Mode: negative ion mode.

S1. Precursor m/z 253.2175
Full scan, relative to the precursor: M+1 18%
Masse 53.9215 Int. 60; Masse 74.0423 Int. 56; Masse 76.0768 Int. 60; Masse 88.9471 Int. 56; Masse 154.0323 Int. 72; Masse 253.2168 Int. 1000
Best ion formula, uncertain: C16H29O2-. Observed at 0.7 min. Collision energy 35.

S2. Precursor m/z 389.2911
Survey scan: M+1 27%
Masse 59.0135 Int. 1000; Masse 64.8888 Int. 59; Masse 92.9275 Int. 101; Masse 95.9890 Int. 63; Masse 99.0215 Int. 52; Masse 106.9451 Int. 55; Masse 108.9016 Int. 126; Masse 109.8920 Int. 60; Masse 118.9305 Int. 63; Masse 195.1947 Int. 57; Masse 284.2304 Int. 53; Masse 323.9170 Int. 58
Best ion formula, uncertain: C21H41O6-. A better scan would help confirm this. (p = 0.86). Observed at 0.7 min. Collision energy 35.
Peak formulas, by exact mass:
  m/z 59.0135 C2H3O2-

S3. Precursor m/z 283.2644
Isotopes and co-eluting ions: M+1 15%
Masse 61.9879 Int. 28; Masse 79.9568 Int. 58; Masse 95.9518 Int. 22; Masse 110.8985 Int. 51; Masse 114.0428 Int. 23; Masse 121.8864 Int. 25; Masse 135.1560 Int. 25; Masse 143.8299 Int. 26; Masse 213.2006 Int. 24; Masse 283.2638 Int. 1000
Best ion formula, uncertain: C18H35O2-. Observed at 0.8 min. Collision energy 35.

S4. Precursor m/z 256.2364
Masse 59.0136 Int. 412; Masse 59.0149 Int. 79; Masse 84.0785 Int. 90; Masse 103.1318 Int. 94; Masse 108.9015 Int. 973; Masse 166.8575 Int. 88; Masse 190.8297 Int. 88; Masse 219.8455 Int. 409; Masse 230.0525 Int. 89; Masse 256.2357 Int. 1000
The ion is C16H31O2-. The selected precursor is its M+1 isotope peak. The spectrum may be mixed. Observed at 0.8 min. Collision energy 35.

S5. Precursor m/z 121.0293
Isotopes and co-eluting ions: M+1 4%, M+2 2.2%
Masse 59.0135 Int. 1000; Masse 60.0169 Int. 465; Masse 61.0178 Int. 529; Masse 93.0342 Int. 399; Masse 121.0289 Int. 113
Likely formula C7H6O2 ([M-H]-, ion C7H5O2-). Observed at 0.8 min. Collision energy 35.

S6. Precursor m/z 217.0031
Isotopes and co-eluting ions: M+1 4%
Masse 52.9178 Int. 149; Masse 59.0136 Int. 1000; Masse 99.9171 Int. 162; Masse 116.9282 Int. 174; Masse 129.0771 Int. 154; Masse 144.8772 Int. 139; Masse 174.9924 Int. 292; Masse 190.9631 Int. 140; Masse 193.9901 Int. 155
Tentative formulas, best first: C4H11O6P2- (score 0.15, explains 36%). Precursor loses C2H2O to 174.9924. Observed at 0.8 min. Collision energy 35.

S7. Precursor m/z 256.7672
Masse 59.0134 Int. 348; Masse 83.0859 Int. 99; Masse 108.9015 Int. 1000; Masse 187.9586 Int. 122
Reads as inorganic or metal-containing ion. A better scan would help confirm this. (p = 0.78) The spectrum may be mixed. Observed at 0.7 min. Collision energy 35.

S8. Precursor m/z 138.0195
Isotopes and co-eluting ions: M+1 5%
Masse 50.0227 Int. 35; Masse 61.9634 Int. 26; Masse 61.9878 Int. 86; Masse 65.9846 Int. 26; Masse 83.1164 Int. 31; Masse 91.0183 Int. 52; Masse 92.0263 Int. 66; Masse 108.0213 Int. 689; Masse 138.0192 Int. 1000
The ion is C6H4NO3-. Observed at 0.8 min. Collision energy 35.

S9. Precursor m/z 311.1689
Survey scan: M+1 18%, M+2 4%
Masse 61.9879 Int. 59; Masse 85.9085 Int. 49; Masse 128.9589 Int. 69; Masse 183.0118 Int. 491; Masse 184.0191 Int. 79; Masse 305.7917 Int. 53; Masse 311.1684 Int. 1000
Best ion formula, uncertain: C17H27O3S-. (p = 0.73). Observed at 0.8 min. Collision energy 35.
Peak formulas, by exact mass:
  m/z 183.0118 C8H7O3S-
  m/z 184.0191 C8H8O3S-•
  m/z 311.1684 C17H27O3S- precursor

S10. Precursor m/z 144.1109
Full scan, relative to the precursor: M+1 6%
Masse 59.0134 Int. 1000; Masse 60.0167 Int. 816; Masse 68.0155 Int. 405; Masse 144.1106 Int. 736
The ion is C8H15O2-. The selected precursor is its M+1 isotope peak. Observed at 0.7 min. Collision energy 35.

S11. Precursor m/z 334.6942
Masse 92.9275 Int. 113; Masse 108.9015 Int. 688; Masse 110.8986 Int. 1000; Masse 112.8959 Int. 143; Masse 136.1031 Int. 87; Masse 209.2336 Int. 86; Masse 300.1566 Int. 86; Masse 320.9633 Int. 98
Reads as inorganic or metal-containing ion. (p = 0.80). Observed at 0.7 min. Collision energy 35.

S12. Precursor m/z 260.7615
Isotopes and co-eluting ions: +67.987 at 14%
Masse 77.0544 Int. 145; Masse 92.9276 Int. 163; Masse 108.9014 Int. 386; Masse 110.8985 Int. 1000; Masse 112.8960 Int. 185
Reads as inorganic or metal-containing ion. A better scan would help confirm this. (p = 0.78). Observed at 0.8 min. Collision energy 35.

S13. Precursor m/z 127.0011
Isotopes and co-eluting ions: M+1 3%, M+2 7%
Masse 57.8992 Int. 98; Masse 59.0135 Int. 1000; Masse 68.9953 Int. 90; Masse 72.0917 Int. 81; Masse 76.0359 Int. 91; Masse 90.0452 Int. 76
Best ion formula, uncertain: C3H2F3O2-. A better scan would help confirm this. Some main peaks are unassigned, so the spectrum may be mixed. Observed at 0.8 min. Collision energy 35.

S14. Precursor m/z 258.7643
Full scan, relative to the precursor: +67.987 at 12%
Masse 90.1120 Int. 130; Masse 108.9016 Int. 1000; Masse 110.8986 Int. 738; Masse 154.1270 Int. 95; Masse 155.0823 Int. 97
Reads as inorganic or metal-containing ion. (p = 0.65). Observed at 0.8 min. Collision energy 35.

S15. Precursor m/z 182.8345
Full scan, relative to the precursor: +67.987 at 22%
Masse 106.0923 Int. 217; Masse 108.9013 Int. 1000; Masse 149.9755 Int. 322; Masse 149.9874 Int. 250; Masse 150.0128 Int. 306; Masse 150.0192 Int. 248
Reads as inorganic or metal-containing ion. (p = 0.80). Observed at 0.7 min. Collision energy 35.

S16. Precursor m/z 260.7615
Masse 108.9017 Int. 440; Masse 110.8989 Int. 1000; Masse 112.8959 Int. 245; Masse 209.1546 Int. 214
Reads as inorganic or metal-containing ion. A better scan would help confirm this. (p = 0.78). Observed at 0.7 min. Collision energy 35.

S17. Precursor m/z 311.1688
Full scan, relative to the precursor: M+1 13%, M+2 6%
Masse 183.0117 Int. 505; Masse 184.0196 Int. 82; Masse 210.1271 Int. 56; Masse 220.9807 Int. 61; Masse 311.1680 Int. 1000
Best ion formula, uncertain: C17H27O3S-. (p = 0.66). Observed at 0.7 min. Collision energy 35.
Peak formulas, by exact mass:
  m/z 183.0117 C8H7O3S-
  m/z 184.0196 C8H8O3S-•
  m/z 311.1680 C17H27O3S- precursor
Possible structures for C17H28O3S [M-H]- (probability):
  4-undecan-3-ylbenzenesulfonic acid, CCCCCCCCC(CC)c1ccc(S(=O)(=O)O)cc1: 0.18
  4-undecylbenzenesulfonic acid, CCCCCCCCCCCc1ccc(S(=O)(=O)O)cc1: 0.10
  C11-LAS, CCCCCCC(CCCC)c1ccc(S(=O)(=O)O)cc1: 0.05
  not listed: 0.67

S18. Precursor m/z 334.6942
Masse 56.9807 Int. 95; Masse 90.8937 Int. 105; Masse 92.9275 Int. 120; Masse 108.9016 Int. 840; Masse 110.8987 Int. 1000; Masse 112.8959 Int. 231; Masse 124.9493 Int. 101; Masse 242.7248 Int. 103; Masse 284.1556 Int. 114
Reads as inorganic or metal-containing ion. (p = 0.80). Observed at 0.8 min. Collision energy 35.

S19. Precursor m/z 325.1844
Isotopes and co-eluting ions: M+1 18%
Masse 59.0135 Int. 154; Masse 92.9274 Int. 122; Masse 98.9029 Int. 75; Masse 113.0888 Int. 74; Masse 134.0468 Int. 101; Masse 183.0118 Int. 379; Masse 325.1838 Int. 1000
[M-H]- of C18H30O3S; a weak lead is 4-dodecan-6-ylbenzenesulfonic acid, CCCCCCC(CCCCC)c1ccc(S(=O)(=O)O)cc1 or something close to it. Class: Benzene and substituted derivatives. A better scan would help confirm this. (p = 0.51). Observed at 0.8 min. Collision energy 35.
Peak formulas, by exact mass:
  m/z 59.0135 C2H3O2-
  m/z 183.0118 C8H7O3S-
  m/z 325.1838 C18H29O3S- precursor
Possible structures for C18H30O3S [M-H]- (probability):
  4-dodecan-3-ylbenzenesulfonic acid, CCCCCCCCCC(CC)c1ccc(S(=O)(=O)O)cc1: 0.30
  4-dodecan-2-ylbenzenesulfonic acid, CCCCCCCCCCC(C)c1ccc(S(=O)(=O)O)cc1: 0.08
  4-dodecan-6-ylbenzenesulfonic acid, CCCCCCC(CCCCC)c1ccc(S(=O)(=O)O)cc1: 0.03
  4-(4,6,8-trimethylnonan-3-yl)benzenesulfonic acid, CCC(c1ccc(S(=O)(=O)O)cc1)C(C)CC(C)CC(C)C: 0.03
  not listed: 0.56

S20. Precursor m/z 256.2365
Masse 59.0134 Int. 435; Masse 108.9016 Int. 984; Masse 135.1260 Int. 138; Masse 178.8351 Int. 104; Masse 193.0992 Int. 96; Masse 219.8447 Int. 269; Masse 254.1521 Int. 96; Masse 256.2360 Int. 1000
The ion is C16H31O2-. The selected precursor is its M+1 isotope peak. The spectrum may be mixed. Observed at 0.7 min. Collision energy 35.

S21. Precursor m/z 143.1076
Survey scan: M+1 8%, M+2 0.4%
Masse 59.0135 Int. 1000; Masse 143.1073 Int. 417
Likely formula C8H16O2 ([M-H]-, ion C8H15O2-). (p = 0.76). Observed at 0.7 min. Collision energy 35.
Peak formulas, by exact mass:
  m/z 59.0135 C2H3O2- (loss of C6H12)
  m/z 143.1073 C8H15O2- precursor
Possible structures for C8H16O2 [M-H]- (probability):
  Hexyl acetate, CCCCCCOC(C)=O: 0.25
  not listed: 0.75

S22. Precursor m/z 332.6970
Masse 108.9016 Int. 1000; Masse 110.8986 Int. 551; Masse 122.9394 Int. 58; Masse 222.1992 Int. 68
Reads as inorganic or metal-containing ion. (p = 0.65). Observed at 0.8 min. Collision energy 35.

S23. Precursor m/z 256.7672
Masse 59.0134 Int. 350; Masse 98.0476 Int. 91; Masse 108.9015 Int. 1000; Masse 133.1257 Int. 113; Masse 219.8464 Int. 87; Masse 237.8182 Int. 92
Reads as inorganic or metal-containing ion. (p = 0.80) The spectrum may be mixed. Observed at 0.8 min. Collision energy 35.

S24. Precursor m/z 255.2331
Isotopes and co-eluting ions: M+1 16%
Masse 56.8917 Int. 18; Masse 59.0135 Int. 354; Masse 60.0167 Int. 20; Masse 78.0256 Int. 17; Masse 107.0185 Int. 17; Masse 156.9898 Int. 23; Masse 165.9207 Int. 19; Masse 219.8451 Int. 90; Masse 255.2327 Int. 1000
The ion is C16H31O2-. A better scan would help confirm this. (p = 0.95). Observed at 0.8 min. Collision energy 35.
Peak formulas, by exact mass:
  m/z 59.0135 C2H3O2-
  m/z 255.2327 C16H31O2- precursor
Possible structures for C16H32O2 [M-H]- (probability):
  tetradecan-2-yl acetate, CCCCCCCCCCCCC(C)OC(C)=O: 0.05
  Tetradecyl acetate, CCCCCCCCCCCCCCOC(C)=O: 0.04
  tetradecan-6-yl acetate, CCCCCCCCC(CCCCC)OC(C)=O: 0.03
  not listed: 0.88

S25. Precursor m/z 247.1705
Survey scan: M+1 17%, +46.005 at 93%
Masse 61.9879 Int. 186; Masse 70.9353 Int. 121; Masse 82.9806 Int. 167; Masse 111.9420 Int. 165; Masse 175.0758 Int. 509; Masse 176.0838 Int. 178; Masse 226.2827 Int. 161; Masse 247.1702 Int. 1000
The ion is C16H23O2-. A better scan would help confirm this. Observed at 0.8 min. Collision energy 35.

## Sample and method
Sample origin: Vibrio cholerae
MS platform: Thermo Fusion Orbitrap
Material: bacterial cells
Method: hilic neg
Strain: N16961 background
This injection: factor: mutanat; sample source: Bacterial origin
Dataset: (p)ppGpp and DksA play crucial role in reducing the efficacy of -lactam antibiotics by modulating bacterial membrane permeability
